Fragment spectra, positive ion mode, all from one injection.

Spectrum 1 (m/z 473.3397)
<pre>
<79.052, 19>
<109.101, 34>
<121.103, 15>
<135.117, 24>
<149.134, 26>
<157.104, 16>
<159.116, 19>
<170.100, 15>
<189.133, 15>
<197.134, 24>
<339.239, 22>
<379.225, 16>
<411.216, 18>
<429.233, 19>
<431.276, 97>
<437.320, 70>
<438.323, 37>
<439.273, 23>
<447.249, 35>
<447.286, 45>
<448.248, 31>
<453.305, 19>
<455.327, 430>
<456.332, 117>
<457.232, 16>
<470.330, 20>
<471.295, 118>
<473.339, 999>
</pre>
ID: Peaks explained: 455.327 C28H43N2O3+, 109.101 C8H13+. C28H45N2O4+; most likely C28H44N2O4 as [M+H]+. No structure assigned. Retention time: 5.4 min.

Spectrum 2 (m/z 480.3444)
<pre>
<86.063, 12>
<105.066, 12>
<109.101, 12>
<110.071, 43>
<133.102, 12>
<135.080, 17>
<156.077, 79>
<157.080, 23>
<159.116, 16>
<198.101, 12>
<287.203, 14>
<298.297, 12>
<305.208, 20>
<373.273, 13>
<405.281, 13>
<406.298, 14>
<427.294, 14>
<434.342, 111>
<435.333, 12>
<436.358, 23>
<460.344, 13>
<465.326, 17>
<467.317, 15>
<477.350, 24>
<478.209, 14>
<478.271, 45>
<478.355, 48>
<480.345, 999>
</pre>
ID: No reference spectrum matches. No formula scored well. Low-mass fragments fit 159.116 C12H15+, 110.071 C5H8N3+, 109.101 C8H13+. Possible markers: 110.071 (histidine immonium). Retention time: 5.4 min.

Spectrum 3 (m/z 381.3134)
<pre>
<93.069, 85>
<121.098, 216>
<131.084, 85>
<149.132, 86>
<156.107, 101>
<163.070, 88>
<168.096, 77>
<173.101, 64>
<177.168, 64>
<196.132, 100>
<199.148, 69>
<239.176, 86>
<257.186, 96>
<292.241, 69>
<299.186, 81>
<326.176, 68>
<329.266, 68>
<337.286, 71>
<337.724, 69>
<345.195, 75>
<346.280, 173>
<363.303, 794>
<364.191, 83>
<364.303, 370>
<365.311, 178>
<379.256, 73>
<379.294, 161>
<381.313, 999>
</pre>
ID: Composition C22H41N2O3+; not identified further. This scan alone may not settle the call. Retention time: 5.4 min.

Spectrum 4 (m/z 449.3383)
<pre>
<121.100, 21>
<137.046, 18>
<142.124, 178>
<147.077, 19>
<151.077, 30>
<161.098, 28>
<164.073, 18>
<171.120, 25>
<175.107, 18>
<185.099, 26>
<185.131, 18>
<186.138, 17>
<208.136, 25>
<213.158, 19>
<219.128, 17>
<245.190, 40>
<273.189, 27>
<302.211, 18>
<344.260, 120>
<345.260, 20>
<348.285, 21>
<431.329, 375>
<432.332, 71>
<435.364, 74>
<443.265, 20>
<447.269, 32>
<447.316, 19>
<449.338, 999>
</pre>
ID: Fragments: 431.329 C26H43N2O3+, 344.260 C22H34NO2+, 245.190 C17H25O+, 147.077 C5H11N2O3+. Ion formula probably C26H45N2O4+. Retention time: 5.4 min.

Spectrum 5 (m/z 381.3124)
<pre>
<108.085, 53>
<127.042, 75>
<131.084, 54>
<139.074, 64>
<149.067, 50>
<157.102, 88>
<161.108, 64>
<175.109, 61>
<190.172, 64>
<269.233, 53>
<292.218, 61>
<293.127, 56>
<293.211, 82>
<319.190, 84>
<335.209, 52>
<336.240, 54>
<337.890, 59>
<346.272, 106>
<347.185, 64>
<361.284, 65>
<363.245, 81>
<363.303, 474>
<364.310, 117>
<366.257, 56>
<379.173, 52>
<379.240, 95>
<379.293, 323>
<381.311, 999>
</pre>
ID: Ion formula probably C22H41N2O3+. This scan alone may not settle the call. Retention time: 5.4 min.

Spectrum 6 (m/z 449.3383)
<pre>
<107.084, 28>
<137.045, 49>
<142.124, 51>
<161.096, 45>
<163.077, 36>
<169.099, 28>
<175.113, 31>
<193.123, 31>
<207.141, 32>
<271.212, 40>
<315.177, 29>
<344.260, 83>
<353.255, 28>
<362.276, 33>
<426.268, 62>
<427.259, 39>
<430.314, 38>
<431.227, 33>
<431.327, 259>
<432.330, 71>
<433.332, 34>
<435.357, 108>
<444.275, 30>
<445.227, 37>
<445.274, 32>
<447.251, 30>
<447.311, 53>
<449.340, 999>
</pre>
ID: Fragment formulas: 431.327 C26H43N2O3+, 161.096 C11H13O+. Ion formula probably C26H45N2O4+. Retention time: 5.5 min.

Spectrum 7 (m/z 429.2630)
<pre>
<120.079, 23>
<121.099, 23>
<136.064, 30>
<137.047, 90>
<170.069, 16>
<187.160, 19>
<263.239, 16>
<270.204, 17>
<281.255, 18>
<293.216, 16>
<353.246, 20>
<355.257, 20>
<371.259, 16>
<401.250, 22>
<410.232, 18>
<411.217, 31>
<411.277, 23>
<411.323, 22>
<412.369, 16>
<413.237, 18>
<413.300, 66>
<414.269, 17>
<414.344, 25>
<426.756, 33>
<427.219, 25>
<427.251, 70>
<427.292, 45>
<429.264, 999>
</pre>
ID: Composition C24H38NaO5+; not identified further. Another ion of the same compound would help confirm this. Retention time: 5.5 min.

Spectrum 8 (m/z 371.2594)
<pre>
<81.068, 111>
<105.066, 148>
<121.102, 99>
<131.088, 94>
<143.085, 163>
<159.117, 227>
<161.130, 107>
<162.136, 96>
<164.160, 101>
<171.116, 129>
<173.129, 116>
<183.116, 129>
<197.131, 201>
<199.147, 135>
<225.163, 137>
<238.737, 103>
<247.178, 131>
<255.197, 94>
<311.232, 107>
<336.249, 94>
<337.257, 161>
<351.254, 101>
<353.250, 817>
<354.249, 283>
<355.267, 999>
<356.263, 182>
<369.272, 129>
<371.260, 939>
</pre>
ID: Fragments: 225.163 C17H21+, 199.147 C15H19+, 183.116 C14H15+, 171.116 C13H15+, 159.117 C12H15+, 143.085 C11H11+. Ion formula probably C24H35O3+. Retention time: 5.5 min.

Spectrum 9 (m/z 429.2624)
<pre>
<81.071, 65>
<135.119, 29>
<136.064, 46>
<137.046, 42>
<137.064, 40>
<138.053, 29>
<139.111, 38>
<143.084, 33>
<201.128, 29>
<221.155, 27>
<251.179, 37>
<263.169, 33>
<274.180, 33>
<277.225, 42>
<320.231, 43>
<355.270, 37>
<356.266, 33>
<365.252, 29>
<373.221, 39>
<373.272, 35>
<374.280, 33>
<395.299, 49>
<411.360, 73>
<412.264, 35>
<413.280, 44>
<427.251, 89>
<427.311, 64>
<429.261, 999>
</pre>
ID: Ion formula probably C24H38NaO5+. This scan alone may not settle the call. Retention time: 5.5 min.

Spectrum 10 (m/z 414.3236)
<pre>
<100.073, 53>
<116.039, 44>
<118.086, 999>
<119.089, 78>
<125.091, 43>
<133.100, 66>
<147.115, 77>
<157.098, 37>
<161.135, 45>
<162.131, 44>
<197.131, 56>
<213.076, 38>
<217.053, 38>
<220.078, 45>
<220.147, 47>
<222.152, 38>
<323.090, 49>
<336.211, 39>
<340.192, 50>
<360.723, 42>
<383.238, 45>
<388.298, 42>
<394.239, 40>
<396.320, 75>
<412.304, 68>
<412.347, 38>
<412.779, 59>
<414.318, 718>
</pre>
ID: Fragments: 197.131 C15H17+, 133.100 C10H13+, 118.086 C5H12NO2+. C23H44NO5+; most likely C23H43NO5 as [M+H]+. No structure assigned. Retention time: 5.5 min.
Structure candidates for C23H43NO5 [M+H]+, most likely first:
  18-[[(1S)-1-carboxybutyl]amino]-18-oxooctadecanoic acid, CCCC(NC(=O)CCCCCCCCCCCCCCCCC(=O)O)C(=O)O, p=14%
  CC(C)C(NC(=O)CCCCCCCCCCCCCCCCC(=O)O)C(=O)O (in silico), p=5%
  something else, p=81%

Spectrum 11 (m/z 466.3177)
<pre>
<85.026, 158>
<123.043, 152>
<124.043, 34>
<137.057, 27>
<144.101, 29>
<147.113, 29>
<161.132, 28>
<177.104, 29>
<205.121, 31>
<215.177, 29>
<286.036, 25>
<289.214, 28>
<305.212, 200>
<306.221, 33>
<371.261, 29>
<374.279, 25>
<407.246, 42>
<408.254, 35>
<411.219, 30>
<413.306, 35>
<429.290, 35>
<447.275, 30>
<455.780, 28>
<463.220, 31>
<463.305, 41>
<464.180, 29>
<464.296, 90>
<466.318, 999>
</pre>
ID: Main product ions: 305.212 C19H29O3+, 205.121 C13H17O2+, 123.043 C7H7O2+. Ion formula probably C26H44NO6+. Retention time: 5.5 min.

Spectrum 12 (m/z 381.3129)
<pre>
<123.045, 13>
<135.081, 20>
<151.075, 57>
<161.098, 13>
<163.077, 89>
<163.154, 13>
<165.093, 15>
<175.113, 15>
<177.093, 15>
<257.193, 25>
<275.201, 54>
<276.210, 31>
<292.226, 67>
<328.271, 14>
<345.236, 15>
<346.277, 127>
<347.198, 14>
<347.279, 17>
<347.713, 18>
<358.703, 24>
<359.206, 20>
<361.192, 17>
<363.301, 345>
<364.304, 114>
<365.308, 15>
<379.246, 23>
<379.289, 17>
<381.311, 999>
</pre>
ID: Ion formula probably C22H41N2O3+. This scan alone may not settle the call. Retention time: 5.5 min.

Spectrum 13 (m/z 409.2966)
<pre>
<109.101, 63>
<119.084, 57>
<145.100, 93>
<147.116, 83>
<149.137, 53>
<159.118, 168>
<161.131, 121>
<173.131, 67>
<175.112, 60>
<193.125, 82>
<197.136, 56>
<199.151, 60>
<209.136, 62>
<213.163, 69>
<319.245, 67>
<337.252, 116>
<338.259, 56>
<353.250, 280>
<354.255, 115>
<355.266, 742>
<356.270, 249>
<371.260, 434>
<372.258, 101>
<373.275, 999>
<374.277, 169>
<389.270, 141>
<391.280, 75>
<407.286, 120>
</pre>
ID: Composition C24H41O5+; not identified further. This scan alone may not settle the call. Retention time: 5.5 min.

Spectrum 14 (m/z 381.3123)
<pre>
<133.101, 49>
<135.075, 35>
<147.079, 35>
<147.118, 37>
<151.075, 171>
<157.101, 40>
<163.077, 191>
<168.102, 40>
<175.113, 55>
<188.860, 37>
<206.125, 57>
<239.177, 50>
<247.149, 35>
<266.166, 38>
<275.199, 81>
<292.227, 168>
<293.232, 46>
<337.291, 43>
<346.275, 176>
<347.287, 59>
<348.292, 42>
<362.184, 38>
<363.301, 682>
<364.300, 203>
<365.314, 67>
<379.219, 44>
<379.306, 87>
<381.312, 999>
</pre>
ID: Main product ions: 363.301 C22H39N2O2+, 346.275 C22H36NO2+, 292.227 C18H30NO2+, 168.102 C9H14NO2+, 151.075 C9H11O2+, 133.101 C10H13+. Ion formula probably C22H41N2O3+. Retention time: 5.6 min.

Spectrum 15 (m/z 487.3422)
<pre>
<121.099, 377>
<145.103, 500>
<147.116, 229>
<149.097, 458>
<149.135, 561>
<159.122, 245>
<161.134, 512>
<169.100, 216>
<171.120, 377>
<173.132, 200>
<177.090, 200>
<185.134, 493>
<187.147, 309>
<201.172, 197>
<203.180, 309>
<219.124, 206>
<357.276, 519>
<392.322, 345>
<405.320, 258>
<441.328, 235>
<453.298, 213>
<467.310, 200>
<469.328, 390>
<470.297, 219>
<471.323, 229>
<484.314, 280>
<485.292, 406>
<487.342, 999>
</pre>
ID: Fragments: 469.328 C30H45O4+, 453.298 C29H41O4+, 203.180 C15H23+, 187.147 C14H19+, 173.132 C13H17+, 147.116 C11H15+. Composition C30H47O5+; not identified further. Retention time: 5.6 min.

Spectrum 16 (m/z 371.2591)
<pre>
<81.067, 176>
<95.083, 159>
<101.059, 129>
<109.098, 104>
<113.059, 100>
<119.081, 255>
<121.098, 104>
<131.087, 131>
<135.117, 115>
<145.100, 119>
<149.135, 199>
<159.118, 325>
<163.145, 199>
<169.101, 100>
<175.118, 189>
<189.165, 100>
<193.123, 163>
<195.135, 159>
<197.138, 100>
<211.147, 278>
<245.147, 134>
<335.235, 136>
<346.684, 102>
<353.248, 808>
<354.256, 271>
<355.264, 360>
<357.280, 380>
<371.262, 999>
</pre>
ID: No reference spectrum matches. No formula scored well. Precursor loses H2O to 353.248, 2 H2O to 335.235. Low-mass fragments fit 145.100 C11H13+, 135.117 C10H15+, 119.081 C4H11N2O2+. Retention time: 5.6 min.

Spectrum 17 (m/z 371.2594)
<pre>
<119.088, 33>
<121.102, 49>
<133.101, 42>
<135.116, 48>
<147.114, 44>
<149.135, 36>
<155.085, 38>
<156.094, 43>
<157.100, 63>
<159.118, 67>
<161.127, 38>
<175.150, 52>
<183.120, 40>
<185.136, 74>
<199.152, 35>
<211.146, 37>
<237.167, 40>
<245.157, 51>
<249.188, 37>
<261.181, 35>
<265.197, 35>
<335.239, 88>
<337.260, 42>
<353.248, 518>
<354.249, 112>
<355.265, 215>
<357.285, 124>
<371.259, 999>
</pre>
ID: Main product ions: 353.248 C24H33O2+, 159.118 C12H15+, 121.102 C9H13+. Composition C24H35O3+; not identified further. Retention time: 5.6 min.

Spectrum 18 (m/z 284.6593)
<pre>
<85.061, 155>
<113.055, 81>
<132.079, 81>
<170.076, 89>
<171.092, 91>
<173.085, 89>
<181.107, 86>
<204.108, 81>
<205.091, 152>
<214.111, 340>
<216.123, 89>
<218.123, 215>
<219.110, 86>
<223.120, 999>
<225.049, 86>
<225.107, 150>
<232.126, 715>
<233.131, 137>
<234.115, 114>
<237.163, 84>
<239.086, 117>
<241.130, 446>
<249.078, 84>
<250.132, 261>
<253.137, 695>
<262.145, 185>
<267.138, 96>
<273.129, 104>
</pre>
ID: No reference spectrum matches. No formula scored well. Retention time: 5.6 min.

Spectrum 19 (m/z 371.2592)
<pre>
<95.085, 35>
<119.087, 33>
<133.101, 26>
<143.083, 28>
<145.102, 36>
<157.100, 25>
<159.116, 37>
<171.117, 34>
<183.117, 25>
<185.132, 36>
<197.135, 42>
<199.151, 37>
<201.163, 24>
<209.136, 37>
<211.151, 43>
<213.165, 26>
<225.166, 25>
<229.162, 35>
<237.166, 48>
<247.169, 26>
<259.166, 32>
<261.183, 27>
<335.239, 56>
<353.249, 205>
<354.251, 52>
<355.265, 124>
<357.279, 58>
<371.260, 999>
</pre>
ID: Composition C24H35O3+; not identified further. This scan alone may not settle the call. Retention time: 5.6 min.

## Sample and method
Source: Mus musculus
Acquired on: maXis
Preparation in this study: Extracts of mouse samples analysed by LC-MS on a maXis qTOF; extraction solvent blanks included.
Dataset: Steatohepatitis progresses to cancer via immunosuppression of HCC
